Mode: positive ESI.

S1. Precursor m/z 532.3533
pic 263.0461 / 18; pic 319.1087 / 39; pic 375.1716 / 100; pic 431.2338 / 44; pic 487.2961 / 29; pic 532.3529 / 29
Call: Ranked ion formulas (unconfirmed): C31H51NO4P+ (score 0.37, explains 100%). Neutral losses: C2H7N to 487.2961. It comes off at 379 s.

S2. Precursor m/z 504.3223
pic 263.0460 / 19 <C13H12O4P+>; pic 313.2728 / 7; pic 319.1086 / 44 <C17H20O4P+>; pic 375.1714 / 100 <C21H28O4P+>; pic 431.2336 / 42 <C25H36O4P+ (C4H11N lost)>; pic 469.3520 / 1; pic 487.2960 / 25 <C29H44O4P+ (NH3 lost)>
Call: Tentatively CC(C)(C)c1cc2c(c(C(C)(C)C)c1)OP(=O)(O)Oc1c(cc(C(C)(C)C)cc1C(C)(C)C)C2 (C29H43O4P, [M+NH4]+). Confidence 0.63. It comes off at 412 s.
Possible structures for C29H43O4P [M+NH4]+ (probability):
CC(C)(C)c1cc2c(c(C(C)(C)C)c1)OP(=O)(O)Oc1c(cc(C(C)(C)C)cc1C(C)(C)C)C2 (63%)
something else (37%)

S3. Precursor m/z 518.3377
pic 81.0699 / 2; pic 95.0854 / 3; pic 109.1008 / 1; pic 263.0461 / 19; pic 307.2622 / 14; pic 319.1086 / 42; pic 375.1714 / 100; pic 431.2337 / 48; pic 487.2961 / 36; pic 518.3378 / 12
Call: Ranked ion formulas (unconfirmed): C30H49NO4P+ (score 0.40, explains 100%). Neutral losses: CH5N to 487.2961. It comes off at 382 s.

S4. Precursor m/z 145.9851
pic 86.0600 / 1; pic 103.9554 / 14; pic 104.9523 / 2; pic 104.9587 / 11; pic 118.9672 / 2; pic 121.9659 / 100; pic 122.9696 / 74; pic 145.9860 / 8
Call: Reads as inorganic or metal-containing ion. Confidence 0.80. It comes off at 425 s.

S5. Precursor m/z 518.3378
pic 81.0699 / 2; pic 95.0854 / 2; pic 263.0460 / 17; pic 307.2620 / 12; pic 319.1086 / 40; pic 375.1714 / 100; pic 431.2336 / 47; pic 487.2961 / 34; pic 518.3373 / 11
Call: Ranked ion formulas (unconfirmed): C30H49NO4P+ (score 0.42, explains 100%). Neutral losses: CH5N to 487.2961. It comes off at 388 s.

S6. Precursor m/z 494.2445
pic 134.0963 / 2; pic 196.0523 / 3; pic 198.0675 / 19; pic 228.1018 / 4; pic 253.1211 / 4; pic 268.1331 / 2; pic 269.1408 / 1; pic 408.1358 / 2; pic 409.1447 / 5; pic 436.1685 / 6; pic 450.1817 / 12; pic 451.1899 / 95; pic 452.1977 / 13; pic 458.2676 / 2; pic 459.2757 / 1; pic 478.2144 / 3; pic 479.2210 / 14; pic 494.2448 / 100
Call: Ranked ion formulas (unconfirmed): C29H37NO4P+ (score 0.28, explains 94%). Neutral losses: C3H6 to 452.1977. It comes off at 405 s.

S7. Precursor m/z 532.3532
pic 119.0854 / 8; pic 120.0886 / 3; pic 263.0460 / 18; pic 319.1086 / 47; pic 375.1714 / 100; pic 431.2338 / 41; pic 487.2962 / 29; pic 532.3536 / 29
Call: Tentative composition C31H48NO6+. The selected precursor is its M+2 isotope peak. It comes off at 385 s.

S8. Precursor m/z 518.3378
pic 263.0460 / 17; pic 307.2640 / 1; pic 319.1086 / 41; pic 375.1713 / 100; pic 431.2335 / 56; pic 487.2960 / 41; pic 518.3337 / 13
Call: Ranked ion formulas (unconfirmed): C30H49NO4P+ (score 0.43, explains 100%). Neutral losses: CH5N to 487.2960. It comes off at 394 s.

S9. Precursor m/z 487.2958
pic 263.0460 / 39 <C13H12O4P+>; pic 319.1086 / 51 <C17H20O4P+>; pic 375.1713 / 100 <C21H28O4P+>; pic 431.2336 / 19 <C25H36O4P+ (C4H8 lost)>; pic 487.2898 / 2
Call: Tentatively CC(C)(C)c1cc2c(c(C(C)(C)C)c1)OP(=O)(O)Oc1c(cc(C(C)(C)C)cc1C(C)(C)C)C2 (C29H43O4P, [M+H]+). Confidence 0.54. It comes off at 384 s.
Possible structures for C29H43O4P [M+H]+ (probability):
CC(C)(C)c1cc2c(c(C(C)(C)C)c1)OP(=O)(O)Oc1c(cc(C(C)(C)C)cc1C(C)(C)C)C2 (54%)
CC(C)(C)c1ccc2c(C(C)(C)C)c1Cc1c(C(C)(C)C)ccc(c1C(C)(C)C)OP(=O)(O)O2 (4%)
COP1(=O)Oc2c(cc(C(C)(C)C)cc2C(C)(C)C)-c2cc(C(C)(C)C)cc(C(C)(C)C)c2O1 (4%)
CC(C)(C)c1cc2c(c(C(C)(C)C)c1)Cc1c(cc(C(C)(C)C)cc1C(C)(C)C)OP(=O)(O)O2 (4%)
something else (34%)

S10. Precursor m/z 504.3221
pic 263.0185 / 1; pic 263.0460 / 23 <C13H12O4P+>; pic 319.0704 / 1; pic 319.1087 / 47 <C17H20O4P+>; pic 375.1713 / 100 <C21H28O4P+>; pic 431.2335 / 45 <C25H36O4P+ (C4H11N lost)>; pic 487.2959 / 29 <C29H44O4P+ (NH3 lost)>
Call: Tentatively CC(C)(C)c1cc2c(c(C(C)(C)C)c1)OP(=O)(O)Oc1c(cc(C(C)(C)C)cc1C(C)(C)C)C2 (C29H43O4P, [M+NH4]+). Confidence 0.63. It comes off at 428 s.
Possible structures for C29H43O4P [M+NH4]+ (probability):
CC(C)(C)c1cc2c(c(C(C)(C)C)c1)OP(=O)(O)Oc1c(cc(C(C)(C)C)cc1C(C)(C)C)C2 (63%)
something else (37%)

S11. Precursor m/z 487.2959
pic 263.0461 / 42 <C13H12O4P+>; pic 319.1087 / 53 <C17H20O4P+>; pic 375.1714 / 100 <C21H28O4P+>; pic 431.2336 / 21 <C25H36O4P+ (C4H8 lost)>; pic 487.2934 / 1 <C29H44O4P+ (precursor)>
Call: Tentatively CC(C)(C)c1cc2c(c(C(C)(C)C)c1)OP(=O)(O)Oc1c(cc(C(C)(C)C)cc1C(C)(C)C)C2 (C29H43O4P, [M+H]+). Confidence 0.54. It comes off at 391 s.
Possible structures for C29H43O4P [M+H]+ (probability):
CC(C)(C)c1cc2c(c(C(C)(C)C)c1)OP(=O)(O)Oc1c(cc(C(C)(C)C)cc1C(C)(C)C)C2 (54%)
CC(C)(C)c1ccc2c(C(C)(C)C)c1Cc1c(C(C)(C)C)ccc(c1C(C)(C)C)OP(=O)(O)O2 (4%)
COP1(=O)Oc2c(cc(C(C)(C)C)cc2C(C)(C)C)-c2cc(C(C)(C)C)cc(C(C)(C)C)c2O1 (4%)
CC(C)(C)c1cc2c(c(C(C)(C)C)c1)Cc1c(cc(C(C)(C)C)cc1C(C)(C)C)OP(=O)(O)O2 (4%)
something else (34%)

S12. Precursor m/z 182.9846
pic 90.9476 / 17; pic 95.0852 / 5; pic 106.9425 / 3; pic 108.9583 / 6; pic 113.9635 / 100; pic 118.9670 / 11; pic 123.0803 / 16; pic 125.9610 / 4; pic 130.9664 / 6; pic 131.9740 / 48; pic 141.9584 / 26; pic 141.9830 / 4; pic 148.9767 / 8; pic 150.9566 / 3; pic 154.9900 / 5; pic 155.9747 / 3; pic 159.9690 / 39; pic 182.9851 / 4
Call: Reads as inorganic or metal-containing ion. Confidence 0.80. It comes off at 424 s.

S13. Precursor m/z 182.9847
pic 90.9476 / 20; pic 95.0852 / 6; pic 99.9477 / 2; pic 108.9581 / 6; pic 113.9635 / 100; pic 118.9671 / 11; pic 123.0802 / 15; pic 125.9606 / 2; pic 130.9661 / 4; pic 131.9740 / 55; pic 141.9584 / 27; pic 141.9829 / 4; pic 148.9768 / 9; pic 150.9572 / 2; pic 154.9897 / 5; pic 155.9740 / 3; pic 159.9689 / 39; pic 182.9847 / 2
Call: Reads as inorganic or metal-containing ion. Confidence 0.80. It comes off at 418 s.

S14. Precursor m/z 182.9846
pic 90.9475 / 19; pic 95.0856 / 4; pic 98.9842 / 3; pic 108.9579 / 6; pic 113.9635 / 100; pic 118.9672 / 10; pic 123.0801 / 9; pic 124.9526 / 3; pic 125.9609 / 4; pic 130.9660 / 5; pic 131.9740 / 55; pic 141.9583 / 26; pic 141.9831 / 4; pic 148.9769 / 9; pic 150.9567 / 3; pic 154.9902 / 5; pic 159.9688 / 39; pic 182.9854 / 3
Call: Reads as inorganic or metal-containing ion. Confidence 0.80. It comes off at 439 s.

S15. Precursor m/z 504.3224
pic 263.0460 / 22 <C13H12O4P+>; pic 310.2814 / 3; pic 319.1086 / 44 <C17H20O4P+>; pic 375.1714 / 100 <C21H28O4P+>; pic 431.2336 / 44 <C25H36O4P+ (C4H11N lost)>; pic 487.2961 / 29 <C29H44O4P+ (NH3 lost)>
Call: Tentatively CC(C)(C)c1cc2c(c(C(C)(C)C)c1)OP(=O)(O)Oc1c(cc(C(C)(C)C)cc1C(C)(C)C)C2 (C29H43O4P, [M+NH4]+). Confidence 0.63. It comes off at 406 s.
Possible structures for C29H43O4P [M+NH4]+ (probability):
CC(C)(C)c1cc2c(c(C(C)(C)C)c1)OP(=O)(O)Oc1c(cc(C(C)(C)C)cc1C(C)(C)C)C2 (63%)
something else (37%)

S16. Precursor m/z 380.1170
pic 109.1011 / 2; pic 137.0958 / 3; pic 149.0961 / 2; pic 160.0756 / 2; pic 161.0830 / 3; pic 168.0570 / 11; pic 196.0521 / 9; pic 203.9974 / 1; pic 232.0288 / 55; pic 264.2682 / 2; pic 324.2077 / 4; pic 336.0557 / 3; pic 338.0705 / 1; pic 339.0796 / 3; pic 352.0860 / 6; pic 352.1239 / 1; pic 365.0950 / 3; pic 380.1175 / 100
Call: Ranked ion formulas (unconfirmed): C14H22NO11+ (score 0.77, explains 88%); C20H24Cl2NO2+ (score 0.14, explains 91%). Under C14H22NO11+: fragments: 352.0860 C12H18NO11+, 336.0557 C11H14NO11+, 232.0288 C4H10NO10+, 137.0958 C9H13O+. Neutral losses: C2H4 to 352.0860. It comes off at 382 s.

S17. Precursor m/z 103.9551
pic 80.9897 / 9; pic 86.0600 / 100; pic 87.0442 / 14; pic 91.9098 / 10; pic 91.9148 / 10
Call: Not annotated. It comes off at 428 s.

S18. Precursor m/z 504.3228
pic 100.0754 / 2; pic 150.1466 / 1; pic 263.0467 / 20 <C13H12O4P+>; pic 290.0995 / 1; pic 305.0923 / 1; pic 319.1087 / 49 <C17H20O4P+>; pic 346.1629 / 1; pic 361.1546 / 4 <C20H26O4P+>; pic 375.1713 / 100 <C21H28O4P+>; pic 402.2258 / 4; pic 403.2317 / 9; pic 417.2177 / 5 <C24H34O4P+ (C5H13N lost)>; pic 431.1797 / 2; pic 431.2343 / 44 <C25H36O4P+ (C4H11N lost)>; pic 439.4210 / 1; pic 459.2927 / 4; pic 473.2809 / 4 <C28H42O4P+ (CH5N lost)>; pic 487.2960 / 27 <C29H44O4P+ (NH3 lost)>
Call: Tentatively CC(C)(C)c1cc2c(c(C(C)(C)C)c1)OP(=O)(O)Oc1c(cc(C(C)(C)C)cc1C(C)(C)C)C2 (C29H43O4P, [M+NH4]+). Confidence 0.62. It comes off at 417 s.
Possible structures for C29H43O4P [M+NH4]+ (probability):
CC(C)(C)c1cc2c(c(C(C)(C)C)c1)OP(=O)(O)Oc1c(cc(C(C)(C)C)cc1C(C)(C)C)C2 (62%)
something else (38%)

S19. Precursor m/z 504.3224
pic 263.0459 / 18 <C13H12O4P+>; pic 319.1085 / 39 <C17H20O4P+>; pic 375.1713 / 100 <C21H28O4P+>; pic 431.2336 / 50 <C25H36O4P+ (C4H11N lost)>; pic 487.2959 / 32 <C29H44O4P+ (NH3 lost)>
Call: Tentatively CC(C)(C)c1cc2c(c(C(C)(C)C)c1)OP(=O)(O)Oc1c(cc(C(C)(C)C)cc1C(C)(C)C)C2 (C29H43O4P, [M+NH4]+). Confidence 0.63. It comes off at 388 s.
Possible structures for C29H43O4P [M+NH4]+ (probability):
CC(C)(C)c1cc2c(c(C(C)(C)C)c1)OP(=O)(O)Oc1c(cc(C(C)(C)C)cc1C(C)(C)C)C2 (63%)
something else (37%)

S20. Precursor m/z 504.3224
pic 263.0459 / 23 <C13H12O4P+>; pic 319.1084 / 48 <C17H20O4P+>; pic 375.1711 / 100 <C21H28O4P+>; pic 431.2334 / 43 <C25H36O4P+ (C4H11N lost)>; pic 487.2958 / 26 <C29H44O4P+ (NH3 lost)>
Call: Tentatively CC(C)(C)c1cc2c(c(C(C)(C)C)c1)OP(=O)(O)Oc1c(cc(C(C)(C)C)cc1C(C)(C)C)C2 (C29H43O4P, [M+NH4]+). Confidence 0.63. It comes off at 382 s.
Possible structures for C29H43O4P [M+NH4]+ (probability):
CC(C)(C)c1cc2c(c(C(C)(C)C)c1)OP(=O)(O)Oc1c(cc(C(C)(C)C)cc1C(C)(C)C)C2 (63%)
something else (37%)

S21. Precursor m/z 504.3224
pic 263.0460 / 18 <C13H12O4P+>; pic 319.1085 / 39 <C17H20O4P+>; pic 375.1712 / 100 <C21H28O4P+>; pic 431.2335 / 45 <C25H36O4P+ (C4H11N lost)>; pic 487.2959 / 29 <C29H44O4P+ (NH3 lost)>
Call: Tentatively CC(C)(C)c1cc2c(c(C(C)(C)C)c1)OP(=O)(O)Oc1c(cc(C(C)(C)C)cc1C(C)(C)C)C2 (C29H43O4P, [M+NH4]+). Confidence 0.63. It comes off at 394 s.
Possible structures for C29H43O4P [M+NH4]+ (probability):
CC(C)(C)c1cc2c(c(C(C)(C)C)c1)OP(=O)(O)Oc1c(cc(C(C)(C)C)cc1C(C)(C)C)C2 (63%)
something else (37%)

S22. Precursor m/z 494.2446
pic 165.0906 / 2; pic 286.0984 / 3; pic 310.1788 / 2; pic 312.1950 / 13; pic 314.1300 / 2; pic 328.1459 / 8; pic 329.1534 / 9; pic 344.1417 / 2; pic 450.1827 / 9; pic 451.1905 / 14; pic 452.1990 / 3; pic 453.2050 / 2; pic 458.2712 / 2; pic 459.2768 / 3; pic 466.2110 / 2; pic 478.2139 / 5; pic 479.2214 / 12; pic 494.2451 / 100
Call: Ranked ion formulas (unconfirmed): C29H37NO4P+ (score 0.13, explains 92%). Neutral losses: C3H6 to 452.1990. It comes off at 432 s.

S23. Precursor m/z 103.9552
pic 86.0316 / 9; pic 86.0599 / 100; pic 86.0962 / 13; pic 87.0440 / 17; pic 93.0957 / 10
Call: No annotation. It comes off at 434 s.

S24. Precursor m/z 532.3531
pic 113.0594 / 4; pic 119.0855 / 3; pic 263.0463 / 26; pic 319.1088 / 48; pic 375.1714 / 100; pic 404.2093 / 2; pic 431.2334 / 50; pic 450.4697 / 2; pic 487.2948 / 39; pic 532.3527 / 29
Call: Tentative composition C31H48NO6+. The selected precursor is its M+2 isotope peak. It comes off at 411 s.

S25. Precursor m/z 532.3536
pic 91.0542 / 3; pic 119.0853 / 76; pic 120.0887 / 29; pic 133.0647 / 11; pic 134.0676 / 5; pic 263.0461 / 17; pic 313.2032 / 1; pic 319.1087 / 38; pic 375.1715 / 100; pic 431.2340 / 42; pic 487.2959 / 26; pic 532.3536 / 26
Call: Tentative composition C31H48NO6+. The selected precursor is its M+2 isotope peak. It comes off at 396 s.

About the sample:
Organism: Homo sapiens
Mass spectrometer: Q Exactive
Preparation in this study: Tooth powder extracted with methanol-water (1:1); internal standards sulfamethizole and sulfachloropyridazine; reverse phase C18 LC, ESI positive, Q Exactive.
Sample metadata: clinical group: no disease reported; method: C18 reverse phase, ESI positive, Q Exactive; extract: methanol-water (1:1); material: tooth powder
Title: phase2 1000 teeth
Keywords: Teeth, Stains
